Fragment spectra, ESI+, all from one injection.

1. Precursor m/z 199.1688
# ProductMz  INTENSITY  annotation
73.8823  7
81.0691  15  C6H9+
95.0848  33  C7H11+
109.9892  17
196.8771  12
199.1687  100  precursor
-> Ion C12H23O2+, likely [M+H]+ of C12H22O2; structure open. Elutes at 3.2 min.
Chance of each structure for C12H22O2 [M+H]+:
  3-Oxododecanal, CCCCCCCCCC(=O)CC=O 41%
  something else 59%

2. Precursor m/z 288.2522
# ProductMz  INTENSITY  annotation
106.0857  71  C4H12NO2+
109.9715  5
109.9905  14
129.9342  4
196.8721  11
201.9922  6
214.9263  4
227.2000  100  C14H27O2+ (C2H7NO lost)
282.0652  6
-> [M+H]+ of C16H33NO3; a weak lead is Lauryl diethanolamide, CCCCCCCCCCCC(=O)N(CCO)CCO or something close to it. Class: Fatty Acyls. Elutes at 3.4 min.
Chance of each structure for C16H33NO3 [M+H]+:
  Lauryl diethanolamide, CCCCCCCCCCCC(=O)N(CCO)CCO 64%
  something else 36%

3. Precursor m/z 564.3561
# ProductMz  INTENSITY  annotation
177.1113  38  C8H17O4+
196.8647  16
221.1377  26  C10H21O5+
223.1521  6  C10H23O5+
265.1642  36  C12H25O6+
267.1773  8
283.1746  10  C12H27O7+
309.1903  60  C14H29O7+
327.1999  18  C14H31O8+
353.2159  59
371.2267  13  C16H35O9+
397.2430  36
415.2521  27  C18H39O10+
441.2685  39
459.2787  79  C20H43O11+
485.2944  8  C22H45O11+ (C2H9NO2 lost)
503.3041  100  C22H47O12+ (C2H7NO lost)
529.3211  39  C24H49O12+ (H2O + NH3 lost)
-> Tentatively dodecaethylene glycol, OCCOCCOCCOCCOCCOCCOCCOCCOCCOCCOCCOCCO (C24H50O13, [M+NH4]+). Class: Organooxygen compounds. Elutes at 3.7 min.
Chance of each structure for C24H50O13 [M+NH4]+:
  dodecaethylene glycol, OCCOCCOCCOCCOCCOCCOCCOCCOCCOCCOCCOCCO 67%
  something else 33%

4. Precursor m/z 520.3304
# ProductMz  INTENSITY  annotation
133.0853  19  C6H13O3+
150.9024  5
177.1113  36  C8H17O4+
196.8675  10
221.1375  26  C10H21O5+
230.2369  5
265.1635  40  C12H25O6+
283.1747  11  C12H27O7+
309.1892  47
325.6838  5
327.2005  15  C14H31O8+
353.2160  40
371.2272  17  C16H35O9+
397.2427  38
415.2525  76  C18H39O10+
441.2715  13
459.2774  100  C20H43O11+ (C2H7NO lost)
485.2935  30  C22H45O11+ (H2O + NH3 lost)
-> Tentatively undecaethylene glycol, OCCOCCOCCOCCOCCOCCOCCOCCOCCOCCOCCO (C22H46O12, [M+NH4]+). Class: Organooxygen compounds. Elutes at 3.7 min.
Chance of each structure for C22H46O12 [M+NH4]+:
  undecaethylene glycol, OCCOCCOCCOCCOCCOCCOCCOCCOCCOCCOCCO 65%
  something else 35%

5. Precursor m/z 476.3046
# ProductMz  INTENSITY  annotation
133.0856  20  C6H13O3+
177.1115  48  C8H17O4+
196.8680  10
219.1210  5  C10H19O5+
221.1379  38  C10H21O5+
239.1504  6
265.1636  40
283.1735  15  C12H27O7+
309.1896  45
327.2002  24  C14H31O8+
353.2161  64
371.2263  98  C16H35O9+
397.2412  18  C18H37O9+ (C2H9NO2 lost)
415.2522  100  C18H39O10+ (C2H7NO lost)
435.1306  4
441.2686  43  C20H41O10+ (H2O + NH3 lost)
-> Tentatively decaethylene glycol, OCCOCCOCCOCCOCCOCCOCCOCCOCCOCCO (C20H42O11, [M+NH4]+). Elutes at 3.8 min.
Chance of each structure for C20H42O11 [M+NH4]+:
  decaethylene glycol, OCCOCCOCCOCCOCCOCCOCCOCCOCCOCCO 53%
  CC(O)OCCOCCOCCOCCOCCOCCOCCOCCOCCO (in silico) 5%
  something else 42%

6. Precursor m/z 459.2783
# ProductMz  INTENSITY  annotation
124.9277  5
133.0854  30  C6H13O3+ (piece *CCOCCOCCO)
162.1257  6
177.1118  43  C8H17O4+ (piece *CCOCCOCCOCCO)
196.8695  17
202.8349  7
221.1371  18  C10H21O5+ (piece *CCOCCOCCOCCOCCO)
239.1498  9
263.0941  6
265.1649  30  C12H25O6+ (piece *CCOCCOCCOCCOCCOCCO)
283.1761  11
309.1905  23  C14H29O7+ (piece *CCOCCOCCOCCOCCOCCOCCO)
327.2003  20  C14H31O8+ (piece *OCCOCCOCCOCCOCCOCCOCCO)
353.2155  19  C16H33O8+ (piece *CCOCCOCCOCCOCCOCCOCCOCCO)
371.2268  56  C16H35O9+ (piece *OCCOCCOCCOCCOCCOCCOCCOCCO)
412.2080  6
415.2518  100  C18H39O10+ (C2H4O lost)
419.7867  6
-> [M+H]+ of C20H42O11, probably decaethylene glycol, OCCOCCOCCOCCOCCOCCOCCOCCOCCOCCO. Elutes at 3.9 min.
Chance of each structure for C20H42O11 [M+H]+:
  decaethylene glycol, OCCOCCOCCOCCOCCOCCOCCOCCOCCOCCO 70%
  something else 30%

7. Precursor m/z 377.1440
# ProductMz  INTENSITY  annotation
90.8952  6
108.0861  8
109.9934  16
151.8095  7
155.9759  6
164.8807  6
184.7856  7
196.8633  17
200.0701  7  C12H10NO2+
243.0865  100
315.9769  8
373.0665  7
-> Tentatively Riboflavin, Cc1cc2nc3c(=O)[nH]c(=O)nc-3n(CC(O)C(O)C(O)CO)c2cc1C (C17H20N4O6, [M+H]+). Class: Pteridines and derivatives. Elutes at 6.1 min.
Chance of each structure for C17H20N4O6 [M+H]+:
  Riboflavin, Cc1cc2nc3c(=O)[nH]c(=O)nc-3n(CC(O)C(O)C(O)CO)c2cc1C 67%
  Cc1ccc2c(nc3c(=O)[nH]c(=O)nc-3n2CC(O)C(O)C(O)CO)c1C 6%
  something else 27%

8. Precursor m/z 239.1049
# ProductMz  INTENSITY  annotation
63.9252  3
64.9148  3
98.0392  3
107.0961  3
109.9958  9
112.0988  5
131.1172  100  C6H15N2O+
154.9341  3
196.8582  11
215.1223  3
219.0471  3
239.1050  22  precursor
-> Tentatively 4-(2-Hydroxyethyl)-1-piperazineethanesulfonic acid, O=S(=O)(O)CCN1CCN(CCO)CC1 (C8H18N2O4S, [M+H]+). Class: Diazinanes. Elutes at 8.2 min.
Chance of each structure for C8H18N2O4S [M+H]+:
  4-(2-Hydroxyethyl)-1-piperazineethanesulfonic acid, O=S(=O)(O)CCN1CCN(CCO)CC1 64%
  something else 36%

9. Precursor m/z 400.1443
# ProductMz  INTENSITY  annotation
109.9966  13
134.0779  5
136.0617  9  C5H6N5+
162.0756  13  C6H12NO4+
187.1818  4
196.8609  13
206.1648  4  C12H20N3+
220.2105  4
239.1053  48  C14H13N3O+•
258.1765  5
268.1030  100  C10H14N5O4+
392.4265  4
-> Best ion formula, uncertain: C15H22N5O8+. Elutes at 8.6 min.
Chance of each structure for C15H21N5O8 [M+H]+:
  OCC1OC(Nc2ncnc3c2ncn3C2OC(CO)C(O)C2O)C(O)C1O 19%
  Nc1ncnc2c1ncn2C1OC(COC2OC(CO)C(O)C2O)C(O)C1O 11%
  N=c1c2ncn(C3OC(CO)C(O)C3O)c2ncn1C1OC(CO)C(O)C1O 6%
  Nc1ncnc2c1ncn2C1OC(COC2OCC(O)C(O)C2O)C(O)C1O 5%
  something else 59%

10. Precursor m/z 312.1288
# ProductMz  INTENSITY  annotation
109.9962  13
112.9449  5
180.0873  100  C7H10N5O+
196.8630  12
202.0451  4  C6H8N3O5+
305.1989  6
-> Ion C12H18N5O5+, likely [M+H]+ of C12H17N5O5; structure open. Elutes at 9.8 min.
Chance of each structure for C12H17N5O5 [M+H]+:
  N2,N2-Dimethylguanosine, CN(C)c1nc2c(ncn2C2OC(CO)C(O)C2O)c(=O)[nH]1 49%
  OCCNc1ncnc2c1ncn2C1OC(CO)C(O)C1O 3%
  something else 48%

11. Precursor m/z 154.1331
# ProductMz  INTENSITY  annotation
75.9153  5
95.0597  39  C5H7N2+ (C3H9N lost)
109.9960  15
138.0769  7
154.1332  100  precursor
-> Ion C8H16N3+, likely [M+H]+ of C8H15N3; structure open. Elutes at 9.9 min.
Chance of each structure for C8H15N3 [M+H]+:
  CNCCCc1nc[nH]c1C (in silico) 6%
  N-[(1-methylpyrazol-4-yl)methyl]propan-2-amine, CC(C)NCc1cnn(C)c1 4%
  something else 90%

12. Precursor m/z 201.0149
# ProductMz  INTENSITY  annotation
98.9835  90  H4O4P+
100.0212  7
103.0385  27  C4H7O3+ (H3PO4 lost)
109.9971  14
136.9988  9  C3H6O4P+ (CH2O2 + H2O lost)
140.9942  100  C2H6O5P+ (C2H4O2 lost)
190.9379  6
196.8623  17
-> Ion C4H10O7P+, likely [M+H]+ of C4H9O7P; structure open. Elutes at 10.5 min.
Chance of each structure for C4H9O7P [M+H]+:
  Erythrose 4-phosphate, O=CC(O)C(O)COP(=O)(O)O 21%
  something else 79%

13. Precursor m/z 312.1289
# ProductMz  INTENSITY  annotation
109.9969  13
115.8514  4
128.0263  4
156.8195  4
180.0874  100  C7H10N5O+
183.8593  4
196.8657  12
201.9558  4
225.2589  4
269.9358  4
-> Ion C12H18N5O5+, likely [M+H]+ of C12H17N5O5; structure open. Elutes at 10.5 min.
Chance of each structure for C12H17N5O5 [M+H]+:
  N2,N2-Dimethylguanosine, CN(C)c1nc2c(ncn2C2OC(CO)C(O)C2O)c(=O)[nH]1 49%
  something else 51%

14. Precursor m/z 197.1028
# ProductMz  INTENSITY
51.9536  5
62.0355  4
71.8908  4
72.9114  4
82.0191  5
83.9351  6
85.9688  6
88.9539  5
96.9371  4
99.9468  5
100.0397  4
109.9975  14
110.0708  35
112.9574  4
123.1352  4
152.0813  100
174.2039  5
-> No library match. Candidate ion formulas, none certain: C8H13N4O2+ (47% of fragment height). Mass differences fit CH3NO to 152.0813. Elutes at 11.3 min.

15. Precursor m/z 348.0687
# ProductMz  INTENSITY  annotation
109.9977  14  C3N3O2+
124.0302  5
133.1275  4
136.0612  100  C5H6N5+
182.8391  6
196.8562  12
228.0895  7
266.9296  5
270.2347  5
332.9610  5
343.9431  5
-> Ion C10H15N5O7P+, likely [M+H]+ of C10H14N5O7P; structure open. Elutes at 11.6 min.
Chance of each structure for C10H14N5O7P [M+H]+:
  2'-Adenylic acid, Nc1ncnc2c1ncn2C1OC(CO)C(O)C1OP(=O)(O)O 28%
  3'-AMP, Nc1ncnc2c1ncn2C1OC(CO)C(OP(=O)(O)O)C1O 4%
  adenosine 5'-monophosphate, Nc1ncnc2c1ncn2C1OC(COP(=O)(O)O)C(O)C1O 3%
  something else 65%

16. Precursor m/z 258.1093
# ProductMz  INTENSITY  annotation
84.0110  6
90.0434  6
93.0897  7
104.1064  100  C5H14NO+
109.9982  18
110.0486  6
180.1785  5
196.8567  12
-> Best ion formula, uncertain: C8H21NO6P+. Class: Glycerophospholipids. Elutes at 12.1 min.

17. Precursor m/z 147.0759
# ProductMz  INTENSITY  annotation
84.0436  100  C4H6NO+ (CH5NO2 lost)
89.0676  4
101.0702  29  C4H9N2O+ (CH2O2 lost)
102.0529  5
108.9409  4
109.9983  13
130.0393  5
130.0494  22  C5H8NO3+ (NH3 lost)
135.1034  4
147.0757  85  precursor
-> [M+H]+ of C5H10N2O3, probably Glutamine, NC(=O)CCC(N)C(=O)O. Class: Carboxylic acids and derivatives. Elutes at 12.3 min.
Chance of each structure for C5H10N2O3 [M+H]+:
  Glutamine, NC(=O)CCC(N)C(=O)O 89%
  something else 11%

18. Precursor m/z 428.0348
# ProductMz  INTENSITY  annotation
109.9985  12  C3N3O2+
130.0373  11
136.0612  52  C5H6N5+
147.0752  11  C5H11N2O3+
147.9885  5
186.9875  4
196.8605  9
245.7761  4
348.0692  100  C10H15N5O7P+ (HPO3 lost)
378.7470  4
-> Tentatively Adenosine 5'-diphosphate, Nc1ncnc2c1ncn2C1OC(COP(=O)(O)OP(=O)(O)O)C(O)C1O (C10H15N5O10P2, [M+H]+). Class: Purine nucleotides. Elutes at 12.7 min.
Chance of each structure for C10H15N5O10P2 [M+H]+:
  Adenosine 5'-diphosphate, Nc1ncnc2c1ncn2C1OC(COP(=O)(O)OP(=O)(O)O)C(O)C1O 65%
  Adenosine 3',5'-diphosphate, Nc1ncnc2c1ncn2C1OC(COP(=O)(O)O)C(OP(=O)(O)O)C1O 4%
  something else 31%

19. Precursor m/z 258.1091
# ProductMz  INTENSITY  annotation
62.8990  5
64.8842  4
77.0250  5
78.9064  5
88.9255  5
104.1064  100  C5H14NO+
109.9986  12
120.1291  5
123.0263  4
130.0383  9
147.0736  9
150.8123  5
196.8608  11
208.7951  5
223.0704  32
-> Best ion formula, uncertain: C8H21NO6P+. Class: Glycerophospholipids. Elutes at 12.8 min.

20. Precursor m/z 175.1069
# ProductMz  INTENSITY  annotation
50.9614  5
92.9637  6
109.9984  15
115.0860  100  C5H11N2O+ (C2H4O2 lost)
130.0409  8
139.0862  19  C7H11N2O+ (2 H2O lost)
152.9920  6
164.8454  6
165.0911  6
-> Ion C7H15N2O3+, likely [M+H]+ of C7H14N2O3; structure open. This scan alone may not settle the call. Elutes at 13.0 min.
Chance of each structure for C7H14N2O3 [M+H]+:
  N-Alpha-Acetyl-Ornithine, CC(=O)NC(CCCN)C(=O)O 11%
  something else 89%

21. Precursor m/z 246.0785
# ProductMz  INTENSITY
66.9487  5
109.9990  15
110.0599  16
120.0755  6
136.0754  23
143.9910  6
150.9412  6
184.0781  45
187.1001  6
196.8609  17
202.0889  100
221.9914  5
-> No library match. Candidate ion formulas, none certain: C10H16NO4S+ (62% of fragment height). Top candidate: [M+H]+ of C10H15NO4S. Assuming C10H16NO4S+: fragment formulas: 202.0889 C9H16NO2S+, 184.0781 C9H14NOS+, 136.0754 C8H10NO+, 110.0599 C6H8NO+. Mass differences fit CO2 to 202.0889. Elutes at 13.0 min.

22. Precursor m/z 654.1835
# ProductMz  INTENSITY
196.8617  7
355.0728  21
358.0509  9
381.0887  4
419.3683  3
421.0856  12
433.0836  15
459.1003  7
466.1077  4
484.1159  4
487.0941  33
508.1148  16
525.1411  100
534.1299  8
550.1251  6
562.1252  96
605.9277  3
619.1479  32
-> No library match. No confident formula. Mass differences fit H2O + NH3 to 619.1479, C5H7NO3 to 525.1411. Elutes at 14.3 min.

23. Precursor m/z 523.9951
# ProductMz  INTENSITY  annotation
152.0558  57
177.0028  6
196.8533  13
206.1442  6
248.0769  47
292.3381  6
296.0075  7
364.0637  100
425.9523  7
426.0197  91  C10H14N5O10P2+ (H3PO4 lost)
454.1263  6
475.2483  6
-> Ion C10H17N5O14P3+, likely [M+H]+ of C10H16N5O14P3; structure open. Elutes at 16.5 min.
Chance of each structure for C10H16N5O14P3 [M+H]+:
  Guanosine triphosphate, Nc1nc2c(ncn2C2OC(COP(=O)(O)OP(=O)(O)OP(=O)(O)O)C(O)C2O)c(=O)[nH]1 30%
  Nc1nc2c(c(=O)[nH]1)NC1N2C2OC(COP(=O)(O)OP(=O)(O)OP(=O)(O)O)C1(O)C2O 21%
  Nc1ncnc2c1N1OC1N2C1OC(COP(=O)(O)OP(=O)(O)OP(=O)(O)O)C(O)C1O 9%
  8-hydroxy-ATP, Nc1ncnc2c1nc(O)n2C1OC(COP(=O)(O)OP(=O)(O)OP(=O)(O)O)C(O)C1O 8%
  NC1=NC2ON2c2c1ncn2C1OC(COP(=O)(O)OP(=O)(O)OP(=O)(O)O)C(O)C1O 5%
  something else 27%

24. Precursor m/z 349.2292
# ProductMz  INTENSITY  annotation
96.0311  6
110.0001  15
161.0888  6
175.1183  100  C6H15N4O2+
195.9807  6
196.8478  15
308.2591  6
309.0076  5
-> Best ion formula, uncertain: C12H29N8O4+. Another ion of the same compound would help confirm this. Elutes at 24.6 min.

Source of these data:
Source: Schizosaccharomyces pombe
Mass spectrometer: LTQ Orbitrap Classic (Thermo Scientific)
Sample: material: cell extract
Data set: MetaboLights MTBLS316 - GNPS Specific biomarkers for stochastic division patterns and starvation-induced quiescence under limited glucose levels in fission yeast
Repository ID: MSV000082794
